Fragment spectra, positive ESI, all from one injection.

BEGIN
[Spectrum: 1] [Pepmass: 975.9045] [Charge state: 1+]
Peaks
575.7543;7,
578.6096;12,
603.5671;26 C35H75N2O5+,
604.5997;30 C40H78NO2+,
607.6559;15,
625.6379;16 C43H81N2+,
673.6823;9,
674.6752;16,
675.7170;47,
676.6860;100,
677.5689;10 C42H77O6+,
678.7217;13,
693.6815;29,
695.6827;11,
702.7642;10,
719.7973;15 C50H103O+,
915.9236;10,
959.1006;11
END
Tentative composition C61H119N2O6+. Another ion of the same compound would help confirm this. It comes off at 1803 s.

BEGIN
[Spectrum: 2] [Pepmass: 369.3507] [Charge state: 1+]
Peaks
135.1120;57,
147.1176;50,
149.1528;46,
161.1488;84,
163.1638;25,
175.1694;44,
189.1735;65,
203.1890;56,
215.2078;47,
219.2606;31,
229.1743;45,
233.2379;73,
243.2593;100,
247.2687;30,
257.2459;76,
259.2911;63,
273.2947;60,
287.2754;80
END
Tentative composition C27H45+. This scan alone may not settle the call. Some main peaks are unassigned, so the spectrum may be mixed. It comes off at 1806 s.

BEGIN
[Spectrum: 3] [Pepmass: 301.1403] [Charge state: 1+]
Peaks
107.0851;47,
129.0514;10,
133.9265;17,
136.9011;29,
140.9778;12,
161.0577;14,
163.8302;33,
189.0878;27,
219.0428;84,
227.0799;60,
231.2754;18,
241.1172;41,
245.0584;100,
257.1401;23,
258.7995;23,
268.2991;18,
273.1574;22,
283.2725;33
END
Tentative composition C16H22NaO4+. It comes off at 1807 s.

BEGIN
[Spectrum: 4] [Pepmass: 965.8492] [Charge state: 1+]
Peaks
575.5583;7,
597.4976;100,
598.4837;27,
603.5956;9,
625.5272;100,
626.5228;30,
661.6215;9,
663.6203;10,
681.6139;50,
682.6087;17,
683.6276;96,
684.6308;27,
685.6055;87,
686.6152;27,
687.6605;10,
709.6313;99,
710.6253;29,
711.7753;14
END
Tentative composition C63H113O6+. This scan alone may not settle the call. It comes off at 1810 s.

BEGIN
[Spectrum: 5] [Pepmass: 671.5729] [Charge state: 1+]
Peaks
95.0853;4 C7H11+,
97.1008;3,
109.1011;5 C8H13+,
121.1010;3,
123.1169;2,
135.1165;5 C10H15+,
147.1168;10 C11H15+,
149.1325;6 C11H17+,
161.1326;10 C12H17+,
175.1478;6 C13H19+,
203.1803;2,
215.1788;3,
243.2118;3,
257.2265;2,
303.2294;100 C18H32NaO2+,
369.3513;23 C27H45+,
671.5740;59 C45H76NaO2+ (precursor)
END
Tentatively the lipid CE 18:2 (C45H76O2, [M+Na]+). It comes off at 1812 s.

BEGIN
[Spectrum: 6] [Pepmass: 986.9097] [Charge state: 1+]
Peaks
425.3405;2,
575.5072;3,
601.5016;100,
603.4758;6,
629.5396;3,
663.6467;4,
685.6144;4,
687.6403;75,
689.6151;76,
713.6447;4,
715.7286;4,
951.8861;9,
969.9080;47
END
Tentative composition C63H120NO6+. It comes off at 1813 s.

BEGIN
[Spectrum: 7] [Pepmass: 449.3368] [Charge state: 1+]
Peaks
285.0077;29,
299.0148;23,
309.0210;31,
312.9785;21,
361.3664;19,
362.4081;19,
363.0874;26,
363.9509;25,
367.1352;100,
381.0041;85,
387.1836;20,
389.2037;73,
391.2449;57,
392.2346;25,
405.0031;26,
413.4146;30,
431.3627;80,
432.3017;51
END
Tentative composition C26H45N2O4+. This scan alone may not settle the call. Some main peaks are unassigned, so the spectrum may be mixed. It comes off at 1818 s.

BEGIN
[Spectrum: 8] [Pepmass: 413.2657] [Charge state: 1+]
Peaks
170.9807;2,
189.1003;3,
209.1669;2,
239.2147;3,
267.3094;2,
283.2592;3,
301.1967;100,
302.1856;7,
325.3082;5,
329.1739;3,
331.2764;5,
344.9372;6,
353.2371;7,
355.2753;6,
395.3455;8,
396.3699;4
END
Tentative composition C24H38NaO4+. This scan alone may not settle the call. It comes off at 1820 s.

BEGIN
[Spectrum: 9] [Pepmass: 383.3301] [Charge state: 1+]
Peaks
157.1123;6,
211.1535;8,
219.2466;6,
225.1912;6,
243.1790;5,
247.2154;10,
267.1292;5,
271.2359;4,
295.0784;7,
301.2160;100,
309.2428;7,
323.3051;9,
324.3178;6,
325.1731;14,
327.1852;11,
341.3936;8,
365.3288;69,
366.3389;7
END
Tentative composition C27H43O+. This scan alone may not settle the call. Some main peaks are unassigned, so the spectrum may be mixed. It comes off at 1823 s.

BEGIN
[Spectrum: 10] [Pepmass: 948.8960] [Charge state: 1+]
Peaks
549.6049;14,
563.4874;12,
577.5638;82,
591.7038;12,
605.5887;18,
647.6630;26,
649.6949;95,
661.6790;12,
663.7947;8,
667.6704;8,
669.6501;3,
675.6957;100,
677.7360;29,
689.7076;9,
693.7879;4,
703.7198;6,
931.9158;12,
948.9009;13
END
Composition C60H118NO6+; not identified further. This scan alone may not settle the call. It comes off at 1830 s.

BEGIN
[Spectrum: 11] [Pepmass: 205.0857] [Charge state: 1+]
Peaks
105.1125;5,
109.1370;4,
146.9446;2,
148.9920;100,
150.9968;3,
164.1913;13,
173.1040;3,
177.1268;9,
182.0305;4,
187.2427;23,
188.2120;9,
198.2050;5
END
Tentative composition C12H13O3+. This scan alone may not settle the call. Some main peaks are unassigned, so the spectrum may be mixed. It comes off at 1844 s.

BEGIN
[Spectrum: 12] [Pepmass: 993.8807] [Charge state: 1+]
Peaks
599.5400;1,
603.5534;1 C36H75O6+,
625.5264;18,
627.5383;1,
653.5814;1,
683.6155;1,
689.6197;3 C46H82NaO2+,
709.6595;1,
711.6311;27 C47H83O4+,
712.6022;1,
737.6394;1,
993.8842;100 C63H118NaO6+ (precursor)
END
Tentative composition C63H118NaO6+. It comes off at 1849 s.

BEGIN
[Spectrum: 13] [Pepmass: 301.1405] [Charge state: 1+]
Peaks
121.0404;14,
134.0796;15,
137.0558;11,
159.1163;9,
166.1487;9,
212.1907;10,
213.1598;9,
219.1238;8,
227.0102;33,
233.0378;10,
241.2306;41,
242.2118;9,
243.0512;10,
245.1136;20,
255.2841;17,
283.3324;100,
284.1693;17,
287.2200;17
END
Tentative composition C16H22NaO4+. This scan alone may not settle the call. It comes off at 1852 s.

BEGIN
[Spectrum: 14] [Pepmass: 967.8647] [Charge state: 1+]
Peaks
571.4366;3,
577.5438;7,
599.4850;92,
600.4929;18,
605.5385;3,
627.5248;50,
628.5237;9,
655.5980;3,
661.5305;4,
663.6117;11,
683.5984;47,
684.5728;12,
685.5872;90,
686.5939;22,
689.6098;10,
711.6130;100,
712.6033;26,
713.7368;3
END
Tentative composition C63H115O6+. This scan alone may not settle the call. It comes off at 1853 s.

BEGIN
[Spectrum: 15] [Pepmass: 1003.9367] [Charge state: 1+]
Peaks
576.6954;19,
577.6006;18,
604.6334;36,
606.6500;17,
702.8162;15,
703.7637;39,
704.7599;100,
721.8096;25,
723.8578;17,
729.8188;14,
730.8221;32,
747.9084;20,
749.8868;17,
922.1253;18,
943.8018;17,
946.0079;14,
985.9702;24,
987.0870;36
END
Tentative composition C63H123N2O6+. Another ion of the same compound would help confirm this. It comes off at 1854 s.

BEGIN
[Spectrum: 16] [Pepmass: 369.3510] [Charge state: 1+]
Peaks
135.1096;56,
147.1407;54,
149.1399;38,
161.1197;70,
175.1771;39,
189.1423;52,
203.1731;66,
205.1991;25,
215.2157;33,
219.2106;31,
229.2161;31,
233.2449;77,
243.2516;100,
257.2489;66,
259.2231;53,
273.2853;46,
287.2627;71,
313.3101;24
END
Composition C27H45+; not identified further. This scan alone may not settle the call. Some main peaks are unassigned, so the spectrum may be mixed. It comes off at 1855 s.

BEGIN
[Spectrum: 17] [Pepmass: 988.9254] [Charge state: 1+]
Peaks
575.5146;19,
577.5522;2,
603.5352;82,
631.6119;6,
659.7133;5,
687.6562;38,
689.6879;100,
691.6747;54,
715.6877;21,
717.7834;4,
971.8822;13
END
Composition C63H122NO6+; not identified further. This scan alone may not settle the call. It comes off at 1858 s.

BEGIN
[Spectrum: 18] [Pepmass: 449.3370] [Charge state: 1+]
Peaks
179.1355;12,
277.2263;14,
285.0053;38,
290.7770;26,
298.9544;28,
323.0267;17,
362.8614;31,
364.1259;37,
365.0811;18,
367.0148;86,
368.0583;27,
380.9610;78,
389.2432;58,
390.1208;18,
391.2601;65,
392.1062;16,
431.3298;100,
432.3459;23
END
Tentative composition C26H45N2O4+. Some main peaks are unassigned, so the spectrum may be mixed. It comes off at 1862 s.

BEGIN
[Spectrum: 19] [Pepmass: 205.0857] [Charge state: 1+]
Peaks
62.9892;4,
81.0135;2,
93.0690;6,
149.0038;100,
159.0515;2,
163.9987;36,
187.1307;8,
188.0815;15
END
Tentative composition C12H13O3+. This scan alone may not settle the call. Some main peaks are unassigned, so the spectrum may be mixed. It comes off at 1866 s.

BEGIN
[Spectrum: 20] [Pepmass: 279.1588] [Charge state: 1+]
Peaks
128.9534;9,
149.0233;100 C8H5O3+ (C8H18O lost),
262.1805;4
END
C16H23O4+; most likely C16H22O4 as [M+H]+. No structure assigned. It comes off at 1874 s.
Candidates for C16H22O4 [M+H]+, with the chance of each: Dibutyl phthalate, CCCCOC(=O)c1ccccc1C(=O)OCCCC, p=0.30; Diisobutyl phthalate, CC(C)COC(=O)c1ccccc1C(=O)OCC(C)C, p=0.11; MEHP, CCCCC(CC)COC(=O)c1ccccc1C(=O)O, p=0.07; Octyl hydrogen phthalate, CCCCCCCCOC(=O)c1ccccc1C(=O)O, p=0.05; something else, p=0.47

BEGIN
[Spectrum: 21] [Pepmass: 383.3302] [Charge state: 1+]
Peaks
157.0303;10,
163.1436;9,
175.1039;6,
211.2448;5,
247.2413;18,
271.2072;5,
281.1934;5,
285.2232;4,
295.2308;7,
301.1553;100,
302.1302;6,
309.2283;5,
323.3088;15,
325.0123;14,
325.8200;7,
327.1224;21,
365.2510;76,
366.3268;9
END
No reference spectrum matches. Formula: undetermined. Precursor loses C2H4O2 to 323.3088. By mass alone: 163.1436 C7H19N2O2+. It comes off at 1888 s.

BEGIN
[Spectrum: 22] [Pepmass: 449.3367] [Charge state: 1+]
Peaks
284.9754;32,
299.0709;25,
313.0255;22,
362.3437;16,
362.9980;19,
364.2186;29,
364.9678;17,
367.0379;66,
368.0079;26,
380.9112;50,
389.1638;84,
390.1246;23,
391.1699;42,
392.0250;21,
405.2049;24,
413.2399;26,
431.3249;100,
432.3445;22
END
Tentative composition C26H45N2O4+. Some main peaks are unassigned, so the spectrum may be mixed. It comes off at 1901 s.

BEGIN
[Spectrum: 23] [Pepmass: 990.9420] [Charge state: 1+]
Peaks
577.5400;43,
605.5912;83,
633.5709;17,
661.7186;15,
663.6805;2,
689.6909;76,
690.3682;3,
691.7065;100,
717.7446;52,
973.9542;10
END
Composition C63H124NO6+; not identified further. This scan alone may not settle the call. It comes off at 1907 s.

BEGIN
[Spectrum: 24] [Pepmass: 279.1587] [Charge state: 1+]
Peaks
128.9534;9,
149.0233;100 C8H5O3+ (C8H18O lost),
262.1786;4
END
C16H23O4+; most likely C16H22O4 as [M+H]+. No structure assigned. It comes off at 1923 s.
Candidates for C16H22O4 [M+H]+, with the chance of each: Dibutyl phthalate, CCCCOC(=O)c1ccccc1C(=O)OCCCC, p=0.30; Diisobutyl phthalate, CC(C)COC(=O)c1ccccc1C(=O)OCC(C)C, p=0.11; MEHP, CCCCC(CC)COC(=O)c1ccccc1C(=O)O, p=0.07; Octyl hydrogen phthalate, CCCCCCCCOC(=O)c1ccccc1C(=O)O, p=0.05; something else, p=0.47

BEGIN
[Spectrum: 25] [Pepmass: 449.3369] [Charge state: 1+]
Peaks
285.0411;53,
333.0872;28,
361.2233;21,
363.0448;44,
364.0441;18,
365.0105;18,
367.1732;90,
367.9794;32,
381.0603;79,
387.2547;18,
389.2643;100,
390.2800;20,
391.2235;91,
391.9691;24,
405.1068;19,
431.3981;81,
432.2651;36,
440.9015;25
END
Tentative composition C26H45N2O4+. This scan alone may not settle the call. Some main peaks are unassigned, so the spectrum may be mixed. It comes off at 1930 s.

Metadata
Acquired on: LTQ Velos ETD
Preparation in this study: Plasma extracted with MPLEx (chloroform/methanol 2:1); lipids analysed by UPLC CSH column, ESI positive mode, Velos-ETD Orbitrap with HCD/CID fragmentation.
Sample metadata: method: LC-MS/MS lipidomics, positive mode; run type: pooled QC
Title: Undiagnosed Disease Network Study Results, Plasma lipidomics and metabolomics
